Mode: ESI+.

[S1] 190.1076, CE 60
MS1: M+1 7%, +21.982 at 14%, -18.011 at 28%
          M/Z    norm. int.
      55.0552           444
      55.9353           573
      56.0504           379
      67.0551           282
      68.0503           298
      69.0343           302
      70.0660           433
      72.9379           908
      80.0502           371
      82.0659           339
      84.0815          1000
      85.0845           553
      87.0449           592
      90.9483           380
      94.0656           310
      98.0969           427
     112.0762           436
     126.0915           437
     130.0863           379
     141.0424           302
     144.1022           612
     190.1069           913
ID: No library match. No confident formula. Mass differences fit CH2O2 to 144.1022, C2H4O2 to 130.0863, CH2O2 + H2O to 126.0915. Low-mass fragments fit 144.1022 C7H14NO2+, 126.0915 C7H12NO+, 112.0762 C6H10NO+, 98.0969 C6H12N+, 87.0449 C4H7O2+, 84.0815 C5H10N+, 82.0659 C5H8N+, 70.0660 C4H8N+, 69.0343 C4H5O+, 68.0503 C4H6N+. RT = 123 s

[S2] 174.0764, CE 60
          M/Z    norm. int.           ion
      55.0552          1000       C4H7+
      56.0504           149      C3H6N+
      56.9657            56
      59.0501           188      C3H7O+
      68.0503           107      C4H6N+
      70.0660           351      C4H8N+
      72.9380            96
      74.0609           226     C3H8NO+
      82.0659           547 C5H8N+ (loss of C2H4O4)
      83.0499           146 C5H7O+ (loss of C2H5NO3)
      84.0815           155 C5H10N+ (loss of C2H2O4)
      90.9483            58
     100.0761            93 C5H10NO+ (loss of C2H2O3)
     101.0604           215 C5H9O2+ (loss of C2H3NO2)
     110.0970           162
     112.0762           239 C6H10NO+ (loss of CH2O3)
     114.0554           217 C5H8NO2+ (loss of C2H4O2)
     128.0709           423 C6H10NO2+ (loss of CH2O2)
     128.1074           404
     138.0917            97
     156.1022           394
     174.0764            58 C7H12NO4+ precursor
ID: C7H12NO4+; most likely C7H11NO4 as [M+H]+. No structure assigned. (p = 0.82) The spectrum may be mixed. RT = 125 s

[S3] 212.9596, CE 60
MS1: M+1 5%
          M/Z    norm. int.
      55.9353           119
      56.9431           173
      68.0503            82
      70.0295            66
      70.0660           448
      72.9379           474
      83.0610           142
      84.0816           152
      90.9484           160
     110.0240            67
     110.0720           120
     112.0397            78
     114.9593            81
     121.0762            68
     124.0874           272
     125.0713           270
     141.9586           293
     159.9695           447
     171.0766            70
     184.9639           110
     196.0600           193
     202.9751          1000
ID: Reads as inorganic or metal-containing ion. (p = 0.80). RT = 126 s

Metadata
Instrument: Thermo Q Exactive Orbitrap
Run type: pooled QC
Sample: material: Feces; chromatography: Reversed phase; ACQUITY UPLC HSS T3 (100 x 2.1mm, 1.8um); duration: 2 weeks
Dataset: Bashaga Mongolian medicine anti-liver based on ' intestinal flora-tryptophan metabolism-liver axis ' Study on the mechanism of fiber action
